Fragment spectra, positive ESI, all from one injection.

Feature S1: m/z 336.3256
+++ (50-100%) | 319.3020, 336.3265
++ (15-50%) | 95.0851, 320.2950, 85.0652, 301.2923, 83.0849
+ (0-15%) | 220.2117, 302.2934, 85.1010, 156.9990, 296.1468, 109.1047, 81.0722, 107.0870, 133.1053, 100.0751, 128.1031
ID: Tentative composition C22H42NO+. A better scan would help confirm this. It comes off at 680 s.

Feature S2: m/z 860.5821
+++ (50-100%) | 184.0731 [C5H15NO4P+]
++ (15-50%) | 860.5762 [C49H83NO9P+ precursor], 858.5872, 677.5103 [C37H74O8P+]
+ (0-15%) | 857.5777, 856.5777, 801.4935, 858.5162, 679.4829 [C43H68O4P+], 146.9809, 305.9779, 803.4844, 207.9995, 802.5009 [C45H73NO9P+ (loss of C4H10)], 678.5159, 683.4780, 799.5206, 306.9883
ID: Tentatively the lipid PS O-43:8 (C49H82NO9P, [M+H]+). It comes off at 687 s.

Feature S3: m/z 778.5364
+++ (50-100%) | 184.0732
++ (15-50%) | 146.9819 [C2H5NaO4P+], 778.5403 [C42H78NNaO8P+ precursor], 597.4839, 721.4775 [C39H71NaO8P+ (loss of C3H7N)]
+ (0-15%) | 723.4942, 599.4986, 575.5047 [C37H67O4+], 776.5731, 598.4830, 722.4840, 577.5197, 724.5001, 86.0955, 185.0760, 125.0006, 387.2853
ID: Tentative composition C42H78NNaO8P+. Likely class: Glycerophospholipids. It comes off at 734 s.

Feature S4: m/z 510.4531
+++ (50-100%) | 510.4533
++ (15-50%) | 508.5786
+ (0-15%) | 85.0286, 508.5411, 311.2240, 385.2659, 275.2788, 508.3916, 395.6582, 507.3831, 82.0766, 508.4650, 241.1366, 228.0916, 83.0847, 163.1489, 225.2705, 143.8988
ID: Small ions: 163.1489 C12H19+, 85.0286 C4H5O2+. No formula scored well. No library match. It comes off at 684 s.

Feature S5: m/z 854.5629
+++ (50-100%) | 854.5691 [C48H82NNaO8P+ precursor], 184.0739
++ (15-50%) | 146.9782, 795.4893, 671.5013
+ (0-15%) | 852.5270, 305.9843, 672.5030, 677.5054, 796.4912, 86.0964 [C5H12N+], 305.9601, 797.5133, 268.0044, 208.0005, 850.5585, 852.5895, 551.5002 [C33H68NaO4+]
ID: Composition C48H82NNaO8P+; not identified further. Likely class: Glycerophospholipids. A better scan would help confirm this. It comes off at 686 s.

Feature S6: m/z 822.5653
+++ (50-100%) | 184.0737
+ (0-15%) | 822.5634 [C44H82NNaO9P+ precursor], 804.5559 [C44H80NNaO8P+ (loss of H2O)], 185.0773, 805.5590, 819.5892, 818.5979
ID: Tentative composition C44H82NNaO9P+. Likely class: Glycerophospholipids. Another ion of the same compound would help confirm this. It comes off at 696 s.

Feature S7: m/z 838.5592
+++ (50-100%) | 184.0735 [C5H15NO4P+]
++ (15-50%) | 838.5611 [C46H81NO10P+ precursor], 834.6056, 835.6085
+ (0-15%) | 651.5311 [C36H76O7P+], 836.5438, 836.6169, 652.5369, 655.4894 [C34H72O9P+], 779.4772, 185.0762, 125.0005 [C2H6O4P+], 656.5035, 577.5203, 578.5240
ID: Tentative composition C46H81NO10P+. Likely class: Glycerophospholipids. It comes off at 670 s.

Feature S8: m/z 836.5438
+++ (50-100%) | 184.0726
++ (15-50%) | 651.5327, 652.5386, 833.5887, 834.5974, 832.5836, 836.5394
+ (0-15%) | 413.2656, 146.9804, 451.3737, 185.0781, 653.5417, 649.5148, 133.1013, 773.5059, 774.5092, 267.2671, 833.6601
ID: Ion C46H79NO10P+, likely [M+H]+ of C46H78NO10P; structure open. It comes off at 719 s.

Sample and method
Mass spectrometer: maXis
Run type: pooled QC
Title: CalTech murine model autism study
